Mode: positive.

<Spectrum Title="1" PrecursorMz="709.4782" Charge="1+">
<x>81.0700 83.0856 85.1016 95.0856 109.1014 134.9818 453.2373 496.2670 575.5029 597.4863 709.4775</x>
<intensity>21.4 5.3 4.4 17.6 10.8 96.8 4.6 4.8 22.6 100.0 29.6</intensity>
<annotation>"C6H9+" "C6H11+" "C6H13+" "C7H11+" "C8H13+" "CH5NaO4P+" "C22H39NaO6P+" "" "" "" "precursor"</annotation>
</Spectrum>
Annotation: C38H71NaO8P+; most likely C38H71O8P as [M+Na]+. No structure assigned. Likely class: Glycerophospholipids. (p = 0.99). Retention time: 7.7 min.
Chance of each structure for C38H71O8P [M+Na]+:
  CCCCCC=CCC=CCCCCCCCC(=O)OC(COC(=O)CCCCCCCCCCCCCCC)COP(=O)(O)OC, p=0.30
  CCCCCC=CCC=CCCCCCCCC(=O)OCC(COP(=O)(O)OC)OC(=O)CCCCCCCCCCCCCCC (in silico), p=0.05
  CCCCCCC=CCC=CCCCCCCCC(=O)OC(COC(=O)CCCCCCCCCCCCCC)COP(=O)(O)OC, p=0.04
  CCCCCC=CCC=CCCCCCCCCCC(=O)OC(COC(=O)CCCCCCCCCCCCC)COP(=O)(O)OC, p=0.03
  not listed, p=0.58

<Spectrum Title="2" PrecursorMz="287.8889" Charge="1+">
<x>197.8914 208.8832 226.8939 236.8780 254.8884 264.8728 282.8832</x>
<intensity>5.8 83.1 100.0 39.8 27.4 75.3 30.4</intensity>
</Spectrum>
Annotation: Likely inorganic or metal-containing ion. (p = 0.80). Retention time: 7.9 min.

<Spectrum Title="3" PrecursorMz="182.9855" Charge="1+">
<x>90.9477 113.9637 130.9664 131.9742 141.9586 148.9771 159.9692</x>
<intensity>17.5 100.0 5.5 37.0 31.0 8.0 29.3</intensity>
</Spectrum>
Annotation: Likely inorganic or metal-containing ion. (p = 0.80). Retention time: 7.9 min.

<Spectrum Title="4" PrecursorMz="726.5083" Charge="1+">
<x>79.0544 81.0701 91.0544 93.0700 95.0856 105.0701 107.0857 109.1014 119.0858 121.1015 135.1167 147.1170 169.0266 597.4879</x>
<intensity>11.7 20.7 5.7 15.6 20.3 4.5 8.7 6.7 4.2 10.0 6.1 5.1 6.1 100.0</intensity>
<annotation>"C6H7+" "C6H9+" "C7H7+" "C7H9+" "C7H11+" "C8H9+" "C8H11+" "C8H13+" "C9H11+" "C9H13+" "C10H15+" "C11H15+" "C4H10O5P+" ""</annotation>
</Spectrum>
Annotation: Tentatively CCC=CCC=CCC=CCCCCCCCC(=O)OC(COC(=O)CCCCCCCC=CCC=CCCCCC)COP(=O)(O)OC or a related isomer (C40H69O8P, [M+NH4]+). Likely class: Glycerophospholipids. (p = 0.66). Retention time: 7.6 min.
Chance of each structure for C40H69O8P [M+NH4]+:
  CCC=CCC=CCC=CCCCCCCCC(=O)OC(COC(=O)CCCCCCCC=CCC=CCCCCC)COP(=O)(O)OC, p=0.66
  CCC=CCC=CCC=CCCCCCCCCCC(=O)OC(COC(=O)CCCCCCCC=CCC=CCCC)COP(=O)(O)OC, p=0.04
  not listed, p=0.30

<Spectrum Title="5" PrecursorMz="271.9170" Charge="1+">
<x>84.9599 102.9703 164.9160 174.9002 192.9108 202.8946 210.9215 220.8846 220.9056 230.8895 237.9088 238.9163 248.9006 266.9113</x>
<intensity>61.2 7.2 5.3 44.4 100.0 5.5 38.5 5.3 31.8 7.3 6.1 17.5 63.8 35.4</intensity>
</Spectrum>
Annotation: Likely inorganic or metal-containing ion. (p = 0.80). Retention time: 7.9 min.

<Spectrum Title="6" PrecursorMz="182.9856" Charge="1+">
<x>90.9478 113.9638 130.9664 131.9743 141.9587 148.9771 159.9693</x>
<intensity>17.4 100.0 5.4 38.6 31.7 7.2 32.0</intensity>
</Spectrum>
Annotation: Likely inorganic or metal-containing ion. (p = 0.80). Retention time: 7.9 min.

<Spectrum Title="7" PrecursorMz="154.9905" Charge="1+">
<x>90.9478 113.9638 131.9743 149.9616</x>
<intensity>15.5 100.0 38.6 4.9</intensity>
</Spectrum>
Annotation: Likely inorganic or metal-containing ion. (p = 0.80). Retention time: 7.8 min.

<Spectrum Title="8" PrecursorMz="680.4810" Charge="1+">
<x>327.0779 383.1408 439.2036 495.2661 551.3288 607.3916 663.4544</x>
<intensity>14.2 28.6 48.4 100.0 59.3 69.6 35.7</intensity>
<annotation>"C18H16O4P+" "C22H24O4P+" "C26H32O4P+" "C30H40O4P+" "C34H48O4P+" "C38H56O4P+" "C42H64O4P+"</annotation>
</Spectrum>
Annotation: [M+NH4]+ of C42H63O4P, probably Tris(2,4-di-tert-butylphenyl)phosphate, CC(C)(C)c1ccc(OP(=O)(Oc2ccc(C(C)(C)C)cc2C(C)(C)C)Oc2ccc(C(C)(C)C)cc2C(C)(C)C)c(C(C)(C)C)c1. Likely class: Organic phosphoric acids and derivatives. (p = 0.84). Retention time: 7.6 min.
Chance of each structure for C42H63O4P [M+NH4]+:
  Tris(2,4-di-tert-butylphenyl)phosphate, CC(C)(C)c1ccc(OP(=O)(Oc2ccc(C(C)(C)C)cc2C(C)(C)C)Oc2ccc(C(C)(C)C)cc2C(C)(C)C)c(C(C)(C)C)c1, p=0.84
  not listed, p=0.16

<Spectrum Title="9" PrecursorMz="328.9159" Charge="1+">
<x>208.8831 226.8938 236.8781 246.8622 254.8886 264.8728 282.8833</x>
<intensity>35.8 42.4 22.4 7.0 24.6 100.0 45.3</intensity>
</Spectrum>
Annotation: Likely inorganic or metal-containing ion. (p = 0.80). Retention time: 7.9 min.

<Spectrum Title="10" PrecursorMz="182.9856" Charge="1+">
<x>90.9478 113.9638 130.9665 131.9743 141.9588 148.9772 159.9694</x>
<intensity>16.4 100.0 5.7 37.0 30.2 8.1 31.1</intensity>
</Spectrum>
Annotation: Likely inorganic or metal-containing ion. (p = 0.80). Retention time: 8.0 min.

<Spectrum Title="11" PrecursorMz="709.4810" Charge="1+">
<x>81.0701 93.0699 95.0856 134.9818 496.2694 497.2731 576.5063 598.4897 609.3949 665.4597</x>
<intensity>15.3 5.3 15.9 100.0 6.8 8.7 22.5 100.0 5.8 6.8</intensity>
<annotation>"C6H9+" "C7H9+" "C7H11+" "CH5NaO4P+" "" "" "" "" "" ""</annotation>
</Spectrum>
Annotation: C38H71NaO8P+; most likely C38H71O8P as [M+Na]+. No structure assigned. Likely class: Glycerophospholipids. A better scan would help confirm this. (p = 0.85). Retention time: 7.6 min.
Chance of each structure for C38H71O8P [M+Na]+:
  CCCCCC=CCC=CCCCCCCCC(=O)OC(COC(=O)CCCCCCCCCCCCCCC)COP(=O)(O)OC, p=0.30
  CCCC=CCC=CCCCCCCCC(=O)OC(COC(=O)CCCCCCCCCCCCCCCCC)COP(=O)(O)OC, p=0.04
  CCCCCCC=CCC=CCCCCCCCC(=O)OC(COC(=O)CCCCCCCCCCCCCC)COP(=O)(O)OC, p=0.04
  CCCCC=CCCCCCCCC(=O)OCC(COP(=O)(O)OC)OC(=O)CCCCCCCCCC=CCCCCCCCC, p=0.04
  CCCCC=CCC=CCCCCCCCC(=O)OC(COC(=O)CCCCCCCCCCCCCCCC)COP(=O)(O)OC, p=0.03
  not listed, p=0.55

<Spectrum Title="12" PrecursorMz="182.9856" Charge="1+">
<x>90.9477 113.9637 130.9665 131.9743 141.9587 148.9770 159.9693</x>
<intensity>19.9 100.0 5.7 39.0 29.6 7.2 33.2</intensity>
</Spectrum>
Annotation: Likely inorganic or metal-containing ion. (p = 0.80). Retention time: 8.1 min.

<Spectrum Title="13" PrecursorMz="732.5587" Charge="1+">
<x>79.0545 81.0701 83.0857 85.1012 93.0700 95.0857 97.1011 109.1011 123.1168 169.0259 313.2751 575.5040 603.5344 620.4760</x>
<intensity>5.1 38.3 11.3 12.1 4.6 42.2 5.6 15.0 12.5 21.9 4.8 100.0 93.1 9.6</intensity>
<annotation>"C6H7+" "C6H9+" "C6H11+" "C6H13+" "C7H9+" "C7H11+" "C7H13+" "C8H13+" "C9H15+" "C4H10O5P+" "C19H37O3+" "C37H67O4+" "C39H71O4+" ""</annotation>
</Spectrum>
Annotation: C40H79NO8P+; most likely C40H75O8P as [M+NH4]+. No structure assigned. Likely class: Glycerophospholipids. (p = 0.98). Retention time: 7.6 min.
Chance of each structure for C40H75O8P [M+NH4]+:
  CCCCCC=CCC=CCCCCCCCC(=O)OC(COC(=O)CCCCCCCCCCCCCCC)COP(=O)(O)OCCC, p=0.30
  CCCCCC=CCC=CCCCCCCCCCC(=O)OC(COC(=O)CCCCCCCCCCCCCCC)COP(=O)(O)OC, p=0.15
  CCCCCCCCC=CCCCCCCCC(=O)OCC(COP(=O)(O)OC)OC(=O)CCCCCCCC=CCCCCCCCC, p=0.12
  not listed, p=0.43

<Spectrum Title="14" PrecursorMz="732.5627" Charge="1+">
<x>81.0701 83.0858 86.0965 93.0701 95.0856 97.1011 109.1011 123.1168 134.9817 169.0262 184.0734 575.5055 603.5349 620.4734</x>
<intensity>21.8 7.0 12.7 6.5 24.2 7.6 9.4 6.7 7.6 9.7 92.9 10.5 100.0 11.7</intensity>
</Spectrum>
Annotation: Small ions: 123.1168 C9H15+, 109.1011 C8H13+, 97.1011 C7H13+, 95.0856 C7H11+, 93.0701 C7H9+, 86.0965 C5H12N+, 83.0858 C6H11+, 81.0701 C6H9+. Retention time: 7.7 min.

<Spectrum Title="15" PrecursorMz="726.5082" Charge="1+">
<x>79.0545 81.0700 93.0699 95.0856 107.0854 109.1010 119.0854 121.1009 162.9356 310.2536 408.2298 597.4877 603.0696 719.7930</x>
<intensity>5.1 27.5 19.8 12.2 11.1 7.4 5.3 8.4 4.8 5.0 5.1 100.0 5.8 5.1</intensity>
<annotation>"C6H7+" "C6H9+" "C7H9+" "C7H11+" "C8H11+" "C8H13+" "C9H11+" "C9H13+" "" "C22H32N+" "" "" "" ""</annotation>
</Spectrum>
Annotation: Best ion formula, uncertain: C38H74NNaO8P+. This ion alone may not settle the call. (p = 0.84). Retention time: 7.7 min.

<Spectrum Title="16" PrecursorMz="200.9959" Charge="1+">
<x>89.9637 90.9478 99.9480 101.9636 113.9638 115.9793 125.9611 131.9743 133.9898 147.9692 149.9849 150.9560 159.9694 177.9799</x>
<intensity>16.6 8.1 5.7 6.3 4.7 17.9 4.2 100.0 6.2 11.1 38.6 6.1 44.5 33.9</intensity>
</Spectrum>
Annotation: Likely inorganic or metal-containing ion. (p = 0.80). Retention time: 7.9 min.

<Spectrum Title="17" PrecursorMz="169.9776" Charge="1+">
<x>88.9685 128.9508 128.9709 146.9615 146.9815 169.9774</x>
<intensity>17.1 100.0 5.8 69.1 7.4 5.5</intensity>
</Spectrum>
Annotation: Likely inorganic or metal-containing ion. (p = 0.80). Retention time: 7.8 min.

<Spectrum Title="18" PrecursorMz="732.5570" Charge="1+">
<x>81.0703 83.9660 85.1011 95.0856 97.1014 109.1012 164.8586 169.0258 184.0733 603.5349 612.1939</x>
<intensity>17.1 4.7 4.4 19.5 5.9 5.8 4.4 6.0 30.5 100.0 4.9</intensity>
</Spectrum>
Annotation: Candidate ion formulas, none certain: C47H74NO5+ (78% of fragment height); C40H79NO8P+ (84% of fragment height). Small ions: 109.1012 C8H13+, 97.1014 C7H13+, 95.0856 C7H11+, 81.0703 C6H9+. Retention time: 7.8 min.

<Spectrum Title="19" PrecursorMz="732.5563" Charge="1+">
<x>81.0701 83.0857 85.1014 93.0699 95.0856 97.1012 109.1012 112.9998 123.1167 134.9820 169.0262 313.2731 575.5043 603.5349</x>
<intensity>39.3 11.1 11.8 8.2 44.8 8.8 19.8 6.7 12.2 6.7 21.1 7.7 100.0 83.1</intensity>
<annotation>"C6H9+" "C6H11+" "C6H13+" "C7H9+" "C7H11+" "C7H13+" "C8H13+" "CH6O4P+" "C9H15+" "" "C4H10O5P+" "C19H37O3+" "C37H67O4+" "C39H71O4+"</annotation>
</Spectrum>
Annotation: C40H79NO8P+; most likely C40H75O8P as [M+NH4]+. No structure assigned. (p = 0.98). Retention time: 7.6 min.
Chance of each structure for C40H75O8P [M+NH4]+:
  CCCCCC=CCC=CCCCCCCCC(=O)OC(COC(=O)CCCCCCCCCCCCCCC)COP(=O)(O)OCCC, p=0.30
  CCCCCC=CCC=CCCCCCCCCCC(=O)OC(COC(=O)CCCCCCCCCCCCCCC)COP(=O)(O)OC, p=0.15
  CCCCCCCCC=CCCCCCCCC(=O)OCC(COP(=O)(O)OC)OC(=O)CCCCCCCC=CCCCCCCCC, p=0.12
  not listed, p=0.43

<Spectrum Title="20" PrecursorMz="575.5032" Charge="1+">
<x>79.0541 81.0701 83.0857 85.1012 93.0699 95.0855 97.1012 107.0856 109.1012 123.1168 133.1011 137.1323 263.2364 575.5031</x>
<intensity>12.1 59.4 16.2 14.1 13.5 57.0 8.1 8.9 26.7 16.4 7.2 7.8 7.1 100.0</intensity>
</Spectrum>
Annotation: Candidate ion formulas, none certain: C37H67O4+ (100% of fragment height). If C37H67O4+: peaks explained: 263.2364 C18H31O+, 137.1323 C10H17+, 133.1011 C10H13+, 123.1168 C9H15+, 109.1012 C8H13+, 107.0856 C8H11+, 97.1012 C7H13+, 95.0855 C7H11+, 93.0699 C7H9+, 85.1012 C6H13+, 83.0857 C6H11+, 81.0701 C6H9+, 79.0541 C6H7+. Retention time: 7.7 min.

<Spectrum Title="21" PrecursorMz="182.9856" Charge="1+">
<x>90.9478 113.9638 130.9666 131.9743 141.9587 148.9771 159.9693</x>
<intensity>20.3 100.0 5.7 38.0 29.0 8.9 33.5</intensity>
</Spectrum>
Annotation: Likely inorganic or metal-containing ion. (p = 0.80). Retention time: 8.2 min.

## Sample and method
Organism or sample type: Cucumis melo and Bacillus subtilis
Mass spectrometer: Q Exactive
Preparation in this study: Root extracts from bacterized melon seeds after 5 days, analysed by LC-MS/MS on a Q Exactive.
Material: seed root
Setting: root position: mitad
Strain: FZB42
Time: 5 days
Study: Bacterized roots 3
Keywords: bacterial interactions
MassIVE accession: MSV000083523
